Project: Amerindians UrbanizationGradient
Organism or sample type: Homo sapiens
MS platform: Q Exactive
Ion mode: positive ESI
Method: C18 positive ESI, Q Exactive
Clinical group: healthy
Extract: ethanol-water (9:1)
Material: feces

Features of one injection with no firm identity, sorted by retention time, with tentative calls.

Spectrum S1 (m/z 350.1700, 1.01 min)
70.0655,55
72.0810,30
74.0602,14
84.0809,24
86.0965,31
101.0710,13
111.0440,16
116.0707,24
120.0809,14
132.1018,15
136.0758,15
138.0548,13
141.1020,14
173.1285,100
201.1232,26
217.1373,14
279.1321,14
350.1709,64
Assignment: Ranked ion formulas (unconfirmed): C17H24N3O5+ (score 0.75, explains 96%). If right, neutral C17H23N3O5, [M+H]+. If C17H24N3O5+: peaks explained: 279.1321 C14H19N2O4+, 201.1232 C9H17N2O3+, 173.1285 C8H17N2O2+, 141.1020 C7H13N2O+, 138.0548 C7H8NO2+, 136.0758 C8H10NO+, 132.1018 C6H14NO2+, 120.0809 C8H10N+, 116.0707 C5H10NO2+, 111.0440 C6H7O2+, 101.0710 C4H9N2O+, 86.0965 C5H12N+, 84.0809 C5H10N+, 74.0602 C3H8NO+, 72.0810 C4H10N+, 70.0655 C4H8N+. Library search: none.

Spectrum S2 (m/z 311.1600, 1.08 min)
55.0547,9 C4H7+
70.0654,18 C4H8N+
84.0810,17 C5H10N+
86.0967,7 C5H12N+
96.0445,11 C5H6NO+
101.0598,22 C5H9O2+
111.0552,23 C5H7N2O+
116.0705,7 C5H10NO2+ loss of C10H13NO3
118.0861,23 C5H12NO2+ loss of C10H11NO3
120.0807,11 C8H10N+ loss of C7H13NO5
136.0759,7 C8H10NO+ loss of C7H13NO4
166.0864,9 C9H12NO2+ loss of C6H11NO3
180.0288,7 C8H6NO4+ loss of C7H17NO
195.0646,14 C10H11O4+ loss of C5H12N2O
211.1077,31 C10H15N2O3+ loss of C5H8O2
218.0941,9 C13H14O3+•
293.1497,11 C15H21N2O4+ loss of H2O
311.1589,100 precursor
Assignment: Ion C15H23N2O5+, likely [M+H]+ of C15H22N2O5; structure open. A better scan would help confirm this.

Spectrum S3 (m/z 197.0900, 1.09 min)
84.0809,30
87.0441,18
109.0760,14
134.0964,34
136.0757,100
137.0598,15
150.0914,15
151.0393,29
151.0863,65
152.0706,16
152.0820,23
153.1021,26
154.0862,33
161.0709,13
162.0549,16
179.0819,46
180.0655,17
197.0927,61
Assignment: Fragments with one fitting formula: 87.0441 C4H7O2+, 84.0809 C5H10N+. No confident formula. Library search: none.

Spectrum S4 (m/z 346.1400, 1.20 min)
72.0811,21 C4H10N+
83.0492,23 C5H7O+
86.0965,27 C5H12N+
95.0492,20 C6H7O+
101.0598,12 C5H9O2+
102.0913,31 C5H12NO+
111.0441,75 C6H7O2+
136.0757,100 C8H10NO+
137.0791,17
146.0712,39 C8H8N3+
174.0663,11 C9H8N3O+ loss of C8H12O4
240.1131,25 C14H14N3O+ loss of C3H6O4
246.1126,18 C14H16NO3+ loss of C3H4N2O2
268.1077,19 C15H14N3O2+ loss of C2H6O3
285.1355,40
286.1174,35 C15H16N3O3+ loss of C2H4O2
310.1183,18 C17H16N3O3+ loss of 2 H2O
328.1294,19 C17H18N3O4+ loss of H2O
Assignment: Ion C17H20N3O5+, likely [M+H]+ of C17H19N3O5; structure open. A better scan would help confirm this.

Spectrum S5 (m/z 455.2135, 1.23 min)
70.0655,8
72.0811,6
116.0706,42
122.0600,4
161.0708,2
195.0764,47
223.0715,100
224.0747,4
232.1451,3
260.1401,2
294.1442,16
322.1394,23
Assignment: Fragments with one fitting formula: 116.0706 C5H10NO2+, 72.0811 C4H10N+, 70.0655 C4H8N+. Ranked ion formulas (unconfirmed): C20H31N4O8+ (score 0.22, explains 98%). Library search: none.

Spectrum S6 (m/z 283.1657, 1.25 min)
55.0542,4 C4H7+
57.0698,2 C4H9+
69.0702,2 C5H9+
70.0654,2 C4H8N+
71.0858,2 C5H11+
81.0700,1 C6H9+
83.0495,2 C5H7O+
83.0605,14 C4H7N2+
83.0856,2 C6H11+
95.0855,2 C7H11+ loss of C7H12N2O4
97.1012,1 C7H13+ loss of C7H10N2O4
101.0597,7 C5H9O2+ loss of C9H14N2O2
121.1011,2
135.1167,2
160.0754,2
183.1128,21 C9H15N2O2+ loss of C5H8O2
265.1549,1 C14H21N2O3+ loss of H2O
283.1657,100 precursor
Assignment: Best ion formula, uncertain: C14H23N2O4+. A better scan would help confirm this.

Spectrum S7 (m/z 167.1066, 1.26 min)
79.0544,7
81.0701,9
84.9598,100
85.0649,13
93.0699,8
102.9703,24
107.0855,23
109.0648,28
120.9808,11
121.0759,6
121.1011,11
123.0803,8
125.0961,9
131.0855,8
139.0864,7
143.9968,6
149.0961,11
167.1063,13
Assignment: Ion C10H15O2+, likely [M+H]+ of C10H14O2; structure open. Much of the strong signal is not assigned to this ion.

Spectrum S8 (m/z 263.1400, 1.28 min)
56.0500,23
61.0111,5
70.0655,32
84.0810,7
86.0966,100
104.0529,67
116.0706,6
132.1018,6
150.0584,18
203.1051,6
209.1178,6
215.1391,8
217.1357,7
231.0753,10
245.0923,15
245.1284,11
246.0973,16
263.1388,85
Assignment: Losses from the precursor: H2O to 245.1284. Ranked ion formulas (unconfirmed): C11H23N2O3S+ (score 0.58, explains 68%). If right, neutral C11H22N2O3S, [M+H]+. If C11H23N2O3S+: fragment formulas: 217.1357 C10H21N2OS+, 215.1391 C10H19N2O3+, 150.0584 C5H12NO2S+, 132.1018 C6H14NO2+, 116.0706 C5H10NO2+, 104.0529 C4H10NS+, 86.0966 C5H12N+, 84.0810 C5H10N+, 70.0655 C4H8N+, 61.0111 C2H5S+, 56.0500 C3H6N+. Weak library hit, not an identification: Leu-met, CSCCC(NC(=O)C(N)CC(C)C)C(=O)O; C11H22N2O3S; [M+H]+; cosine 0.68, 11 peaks.

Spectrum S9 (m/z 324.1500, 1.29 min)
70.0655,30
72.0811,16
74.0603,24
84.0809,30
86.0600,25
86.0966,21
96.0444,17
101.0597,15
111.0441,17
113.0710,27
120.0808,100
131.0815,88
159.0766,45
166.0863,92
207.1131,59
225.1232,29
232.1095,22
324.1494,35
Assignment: Fragments with one fitting formula: 120.0808 C8H10N+, 113.0710 C5H9N2O+, 86.0966 C5H12N+, 86.0600 C4H8NO+, 84.0809 C5H10N+, 74.0603 C3H8NO+, 72.0811 C4H10N+, 70.0655 C4H8N+. No confident formula. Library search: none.

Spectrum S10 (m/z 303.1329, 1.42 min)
70.0654,7 C4H8N+
72.0810,7 C4H10N+
84.0809,8 C5H10N+
86.0965,22 C5H12N+
101.0599,4
116.0706,3
121.0648,3
129.1022,7 C6H13N2O+ loss of C8H7NaO3
137.0597,27 C8H9O2+ loss of C6H11N2NaO2
144.1020,9 C7H14NO2+ loss of C7H6NNaO2
158.1177,15 C8H16NO2+ loss of C6H4NNaO2
199.1805,4
224.0946,4
225.1026,11 C14H13N2O+ loss of H7NaO3
267.1121,12
285.1228,100 C14H18N2NaO3+ loss of H2O
286.1266,10
303.1338,66 precursor
Assignment: Best ion formula, uncertain: C14H20N2NaO4+. Another ion of the same compound would help confirm this.

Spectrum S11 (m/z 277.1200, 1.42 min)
70.0654,22 C4H8N+
81.0337,18 C5H5O+ loss of C9H12N2O3
83.0493,16 C5H7O+ loss of C9H10N2O3
84.0809,24 C5H10N+ loss of C9H7NO4
86.0965,17 C5H12N+ loss of C9H5NO4
111.0440,53 C6H7O2+ loss of C8H10N2O2
144.0808,56 C10H10N+ loss of C4H7NO4
156.0808,19 C11H10N+ loss of C3H7NO4
186.0913,94 C12H12NO+ loss of C2H5NO3
188.0705,38 C11H10NO2+ loss of C3H7NO2
204.1017,19 C12H14NO2+ loss of C2H3NO2
229.0975,18 C13H13N2O2+ loss of CH4O2
230.0810,30 C13H12NO3+ loss of CH5NO
247.1070,17 C13H15N2O3+ loss of CH2O
258.1240,23
259.1050,18
260.0937,22 C14H14NO4+ loss of NH3
277.1188,100 precursor
Assignment: Ion C14H17N2O4+, likely [M+H]+ of C14H16N2O4; structure open.

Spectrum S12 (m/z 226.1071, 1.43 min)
84.0809,16 C5H10N+ loss of C6H6O4
95.0491,16 C6H7O+ loss of C5H9NO3
99.0441,13 C5H7O2+ loss of C6H9NO2
101.0598,16 C5H9O2+ loss of C6H7NO2
107.0855,18 C8H11+ loss of C3H5NO4
119.0855,13 C9H11+ loss of C2H5NO4
126.0549,48 C6H8NO2+ loss of C5H8O2
134.0963,45 C9H12N+ loss of C2H4O4
136.0758,17 C8H10NO+ loss of C3H6O3
149.0961,17 C10H13O+ loss of CH3NO3
161.1075,52
180.0653,19 C9H10NO3+ loss of C2H6O
180.1008,26 C10H14NO2+ loss of CH2O2
180.1129,17
207.0975,16
208.0960,22 C11H14NO3+ loss of H2O
210.0761,22 C10H12NO4+ loss of CH4
226.1070,100 precursor
Assignment: Ion C11H16NO4+, likely [M+H]+ of C11H15NO4; structure open.

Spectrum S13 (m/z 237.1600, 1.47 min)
55.0548,10 C4H7+ loss of C9H14N2O2
70.0654,6 C4H8N+ loss of C9H13NO2
72.0810,7 C4H10N+ loss of C9H11NO2
83.0492,6 C5H7O+ loss of C8H14N2O
84.0809,9 C5H10N+ loss of C8H11NO2
86.0965,11 C5H12N+ loss of C8H9NO2
87.0441,6 C4H7O2+ loss of C9H14N2
101.0597,21 C5H9O2+ loss of C8H12N2
120.0807,16 C8H10N+ loss of C5H11NO2
129.1022,5 C6H13N2O+ loss of C7H8O
137.1073,28 C8H13N2+ loss of C5H8O2
148.1117,5 C10H14N+ loss of C3H7NO2
151.1230,5 C9H15N2+ loss of C4H6O2
160.0785,5
166.0862,14 C9H12NO2+ loss of C4H9N
178.0862,6 C10H12NO2+ loss of C3H9N
192.1011,8 C11H14NO2+ loss of C2H7N
237.1596,100 precursor
Assignment: Best ion formula, uncertain: C13H21N2O2+.

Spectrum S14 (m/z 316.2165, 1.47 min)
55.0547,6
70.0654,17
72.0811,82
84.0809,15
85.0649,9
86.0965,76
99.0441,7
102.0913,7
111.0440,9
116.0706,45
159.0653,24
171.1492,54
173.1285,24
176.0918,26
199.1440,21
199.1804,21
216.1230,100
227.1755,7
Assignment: Fragments with one fitting formula: 116.0706 C5H10NO2+, 86.0965 C5H12N+, 84.0809 C5H10N+, 72.0811 C4H10N+, 70.0654 C4H8N+, 55.0547 C4H7+. No confident formula. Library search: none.

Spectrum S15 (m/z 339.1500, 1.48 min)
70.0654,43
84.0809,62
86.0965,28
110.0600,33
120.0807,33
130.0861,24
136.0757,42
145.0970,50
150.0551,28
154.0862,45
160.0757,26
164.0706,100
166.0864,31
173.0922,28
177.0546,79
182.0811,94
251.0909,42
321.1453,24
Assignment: Fragments with one fitting formula: 120.0807 C8H10N+, 86.0965 C5H12N+, 84.0809 C5H10N+, 70.0654 C4H8N+. No confident formula. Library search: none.

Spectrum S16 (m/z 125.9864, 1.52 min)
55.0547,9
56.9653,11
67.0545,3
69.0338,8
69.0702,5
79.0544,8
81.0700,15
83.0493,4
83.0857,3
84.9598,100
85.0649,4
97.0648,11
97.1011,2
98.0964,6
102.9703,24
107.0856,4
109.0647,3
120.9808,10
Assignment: Likely calcium adduct ion: CaC3H4NO2+.

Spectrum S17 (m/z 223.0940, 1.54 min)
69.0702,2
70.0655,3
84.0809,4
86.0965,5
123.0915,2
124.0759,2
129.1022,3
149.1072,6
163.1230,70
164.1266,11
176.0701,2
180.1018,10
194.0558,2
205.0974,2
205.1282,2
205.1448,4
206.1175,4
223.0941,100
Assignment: Ion formula C10H16NaO4+; adduct and structure open. Another ion of the same compound would help confirm this.

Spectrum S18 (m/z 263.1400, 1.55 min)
56.0500,40 C3H6N+
61.0111,11 C2H5S+
74.0603,5 C3H8NO+ loss of C8H15NO2S
86.0965,10 C5H12N+ loss of C6H11NO3S
104.0528,100 C4H10NS+ loss of C7H13NO3
116.0706,5 C5H10NO2+ loss of C6H13NOS
120.0807,6 C8H10N+ loss of C3H13NO3S
132.0655,5 C5H10NO3+ loss of C6H13NS
132.0808,11 C9H10N+ loss of C2H13NO3S
132.1019,7 C6H14NO2+ loss of C5H9NOS
146.0600,9
188.0704,16
189.0744,4
215.1391,9 C10H19N2O3+ loss of CH4S
216.1133,4
217.1360,5 C10H21N2OS+ loss of CH2O2
245.1281,7
263.1399,29 precursor
Assignment: Best ion formula, uncertain: C11H23N2O3S+. A better scan would help confirm this.
Ranked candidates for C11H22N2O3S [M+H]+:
methionylisoleucine, CCC(C)C(NC(=O)C(N)CCSC)C(=O)O (0.27)
Met-Leu, CSCCC(N)C(=O)NC(CC(C)C)C(=O)O (0.11)
not listed (0.62)

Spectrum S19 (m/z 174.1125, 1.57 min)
57.0703,13 C4H9+ loss of C4H7NO3
69.0702,9 C5H9+ loss of C3H7NO3
71.0495,4 C4H7O+ loss of C4H9NO2
72.0810,8 C4H10N+ loss of C4H6O3
85.0649,12 C5H9O+ loss of C3H7NO2
90.0550,26 C3H8NO2+ loss of C5H8O
95.0855,12 C7H11+ loss of CH5NO3
97.0648,8 C6H9O+ loss of C2H7NO2
111.0804,7 C7H11O+ loss of CH5NO2
126.0914,5 C7H12NO+ loss of CH4O2
128.1070,6 C7H14NO+ loss of CH2O2
132.0807,4
138.0911,7 C8H12NO+ loss of 2 H2O
139.0579,6
139.0751,10 C8H11O2+ loss of H2O + NH3
146.0602,4
156.1020,100 C8H14NO2+ loss of H2O
174.1119,7 precursor
Assignment: Ion formula C8H16NO3+; adduct and structure open. A better scan would help confirm this.

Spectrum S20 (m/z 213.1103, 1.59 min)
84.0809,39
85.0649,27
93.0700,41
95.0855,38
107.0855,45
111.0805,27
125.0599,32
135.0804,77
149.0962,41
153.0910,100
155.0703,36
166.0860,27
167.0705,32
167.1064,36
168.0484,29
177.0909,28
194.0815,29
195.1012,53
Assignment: Fragments with one fitting formula: 107.0855 C8H11+, 95.0855 C7H11+, 93.0700 C7H9+, 84.0809 C5H10N+. No confident formula. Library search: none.

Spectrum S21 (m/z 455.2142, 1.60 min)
70.0654,10 C4H8N+
72.0810,7 C4H10N+
84.0810,4
86.0967,3
116.0706,45 C5H10NO2+
122.0599,4
195.0764,49 C9H11N2O3+
223.0715,100 C10H11N2O4+
224.0750,4
232.1440,3
294.1443,17 C14H20N3O4+ loss of C6H11NO4
322.1394,27 C15H20N3O5+ loss of C5H11NO3
437.2039,2
Assignment: Best ion formula, uncertain: C20H31N4O8+. This spectrum alone may not be enough to confirm it.

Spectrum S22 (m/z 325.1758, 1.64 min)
55.0548,6 C4H7+
70.0654,4 C4H8N+
72.0811,2
82.0653,2
83.0493,3 C5H7O+
84.0809,4 C5H10N+
86.0965,2 C5H12N+
101.0597,9 C5H9O2+
107.0604,3 C6H7N2+
130.0862,1
189.1022,4 C11H13N2O+ loss of C5H12O4
207.1129,48 C11H15N2O2+ loss of C5H10O3
208.1163,3
225.1234,7 C11H17N2O3+ loss of C5H8O2
232.1082,2
280.1650,5
307.1643,2
325.1756,100 precursor
Assignment: Ion C16H25N2O5+, likely [M+H]+ of C16H24N2O5; structure open. A better scan would help confirm this.

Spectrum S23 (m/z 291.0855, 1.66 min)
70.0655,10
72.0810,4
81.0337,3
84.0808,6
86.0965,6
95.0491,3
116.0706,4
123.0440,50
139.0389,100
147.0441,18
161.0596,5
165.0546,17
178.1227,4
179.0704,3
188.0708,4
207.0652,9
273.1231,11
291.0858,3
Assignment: Fragments with one fitting formula: 86.0965 C5H12N+, 84.0808 C5H10N+, 70.0655 C4H8N+. No confident formula. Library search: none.

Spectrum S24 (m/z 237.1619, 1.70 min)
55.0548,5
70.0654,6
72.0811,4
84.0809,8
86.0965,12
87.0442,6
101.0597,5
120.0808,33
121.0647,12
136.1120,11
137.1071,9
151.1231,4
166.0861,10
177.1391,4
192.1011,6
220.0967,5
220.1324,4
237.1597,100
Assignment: Fragments with one fitting formula: 86.0965 C5H12N+, 72.0811 C4H10N+, 70.0654 C4H8N+, 55.0548 C4H7+. No confident formula. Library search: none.

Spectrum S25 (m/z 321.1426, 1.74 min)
70.0655,43 C4H8N+
72.0810,21 C4H10N+
75.0556,14 C2H7N2O+
84.0809,36 C5H10N+
86.0965,75 C5H12N+
101.0598,15 C5H9O2+
116.0705,18 C5H10NO2+
120.0808,14 C8H10N+
129.1021,15 C6H13N2O+ loss of C10H8O4
143.1179,77 C7H15N2O+ loss of C9H6O4
144.1215,13
150.0582,29
171.1128,13 C8H15N2O2+ loss of C8H6O3
181.0971,27 C9H13N2O2+ loss of C7H8O3
188.0706,23 C11H10NO2+ loss of C5H11NO3
261.1214,18 C14H17N2O3+ loss of C2H4O2
303.1335,33 C16H19N2O4+ loss of H2O
321.1451,100 precursor
Assignment: Best ion formula, uncertain: C16H21N2O5+. This spectrum alone may not be enough to confirm it.
